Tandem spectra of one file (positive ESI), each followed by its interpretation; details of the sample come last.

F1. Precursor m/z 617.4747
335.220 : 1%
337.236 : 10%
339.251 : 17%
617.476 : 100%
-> Ion formula probably C36H66NaO6+. RT 510 s.

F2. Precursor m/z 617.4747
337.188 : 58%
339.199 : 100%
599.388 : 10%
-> Ion formula probably C36H66NaO6+. A better scan would help confirm this. RT 510 s.

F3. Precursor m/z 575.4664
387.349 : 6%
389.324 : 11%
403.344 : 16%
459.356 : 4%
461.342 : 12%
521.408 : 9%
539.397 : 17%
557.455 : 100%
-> Ion formula probably C36H63O5+. RT 511 s.

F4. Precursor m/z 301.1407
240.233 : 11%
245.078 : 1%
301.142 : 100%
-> Ion formula probably C16H22NaO4+. A better scan would help confirm this. RT 513 s.

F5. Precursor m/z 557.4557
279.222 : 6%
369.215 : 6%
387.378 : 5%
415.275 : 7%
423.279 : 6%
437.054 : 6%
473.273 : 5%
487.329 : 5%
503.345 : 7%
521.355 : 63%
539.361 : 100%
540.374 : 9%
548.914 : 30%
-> Ion formula probably C36H61O4+. A better scan would help confirm this. Much of the strong signal is not assigned to this ion. RT 517 s.

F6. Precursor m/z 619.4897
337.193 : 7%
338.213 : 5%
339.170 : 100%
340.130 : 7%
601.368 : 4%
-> Ion formula probably C36H68NaO6+. A better scan would help confirm this. RT 520 s.

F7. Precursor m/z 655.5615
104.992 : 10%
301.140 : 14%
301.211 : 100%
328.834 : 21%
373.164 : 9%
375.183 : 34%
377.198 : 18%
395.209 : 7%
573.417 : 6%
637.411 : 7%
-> Ion formula probably C38H75N2O6+. A better scan would help confirm this. RT 522 s.

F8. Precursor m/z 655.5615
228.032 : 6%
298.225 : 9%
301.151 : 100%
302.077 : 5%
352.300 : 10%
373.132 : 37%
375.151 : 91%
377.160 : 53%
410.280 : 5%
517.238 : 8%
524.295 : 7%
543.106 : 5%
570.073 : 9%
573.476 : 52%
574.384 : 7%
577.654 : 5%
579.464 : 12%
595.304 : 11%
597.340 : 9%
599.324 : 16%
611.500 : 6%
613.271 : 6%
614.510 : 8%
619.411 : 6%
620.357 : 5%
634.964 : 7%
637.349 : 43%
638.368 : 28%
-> Ion formula probably C38H75N2O6+. A better scan would help confirm this. RT 523 s.

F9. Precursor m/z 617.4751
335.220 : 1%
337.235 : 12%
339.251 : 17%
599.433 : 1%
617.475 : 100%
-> Ion formula probably C36H66NaO6+. RT 524 s.

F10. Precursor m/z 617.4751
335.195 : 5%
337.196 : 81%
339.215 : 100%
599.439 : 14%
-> Ion formula probably C36H66NaO6+. A better scan would help confirm this. RT 525 s.

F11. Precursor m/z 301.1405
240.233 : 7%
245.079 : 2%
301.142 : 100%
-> Ion formula probably C16H22NaO4+. A better scan would help confirm this. RT 527 s.

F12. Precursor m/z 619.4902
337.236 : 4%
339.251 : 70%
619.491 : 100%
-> Ion formula probably C36H68NaO6+. RT 529 s.

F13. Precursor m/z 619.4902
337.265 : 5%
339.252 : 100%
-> Ion formula probably C36H68NaO6+. A better scan would help confirm this. RT 530 s.

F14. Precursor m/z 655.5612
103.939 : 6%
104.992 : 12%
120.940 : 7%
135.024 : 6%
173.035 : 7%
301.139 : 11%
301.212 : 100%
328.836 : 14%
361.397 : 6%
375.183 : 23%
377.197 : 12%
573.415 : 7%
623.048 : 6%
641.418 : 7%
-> Ion formula probably C38H75N2O6+. A better scan would help confirm this. RT 531 s.

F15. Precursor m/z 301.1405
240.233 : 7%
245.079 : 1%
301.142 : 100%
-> Ion formula probably C16H22NaO4+. A better scan would help confirm this. RT 536 s.

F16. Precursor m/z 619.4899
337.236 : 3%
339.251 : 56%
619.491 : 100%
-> Ion formula probably C36H68NaO6+. A better scan would help confirm this. RT 538 s.

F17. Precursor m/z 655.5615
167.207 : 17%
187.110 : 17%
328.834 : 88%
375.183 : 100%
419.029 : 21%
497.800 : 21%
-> Ion formula probably C38H75N2O6+. A better scan would help confirm this. RT 542 s.

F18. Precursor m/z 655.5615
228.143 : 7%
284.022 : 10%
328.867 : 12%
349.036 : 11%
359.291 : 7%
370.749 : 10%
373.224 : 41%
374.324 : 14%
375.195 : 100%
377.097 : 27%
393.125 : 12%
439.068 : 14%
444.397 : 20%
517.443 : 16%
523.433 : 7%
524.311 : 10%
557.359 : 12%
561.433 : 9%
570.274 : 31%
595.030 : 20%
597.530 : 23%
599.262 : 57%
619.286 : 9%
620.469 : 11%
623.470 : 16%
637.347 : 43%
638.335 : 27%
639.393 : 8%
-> Ion formula probably C38H75N2O6+. A better scan would help confirm this. RT 543 s.

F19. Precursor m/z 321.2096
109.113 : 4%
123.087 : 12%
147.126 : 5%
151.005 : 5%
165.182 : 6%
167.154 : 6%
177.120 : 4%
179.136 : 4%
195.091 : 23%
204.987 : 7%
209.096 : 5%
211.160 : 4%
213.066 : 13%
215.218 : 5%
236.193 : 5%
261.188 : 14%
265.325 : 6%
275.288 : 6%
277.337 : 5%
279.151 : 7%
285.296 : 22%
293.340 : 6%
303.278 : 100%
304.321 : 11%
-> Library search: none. No formula scored well. Losses from the precursor: C2H4O2 to 261.188. Small ions: 167.154 C10H19N2+. RT 544 s.

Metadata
Organism or sample type: Homo sapiens
Instrument: LTQ Velos ETD
Study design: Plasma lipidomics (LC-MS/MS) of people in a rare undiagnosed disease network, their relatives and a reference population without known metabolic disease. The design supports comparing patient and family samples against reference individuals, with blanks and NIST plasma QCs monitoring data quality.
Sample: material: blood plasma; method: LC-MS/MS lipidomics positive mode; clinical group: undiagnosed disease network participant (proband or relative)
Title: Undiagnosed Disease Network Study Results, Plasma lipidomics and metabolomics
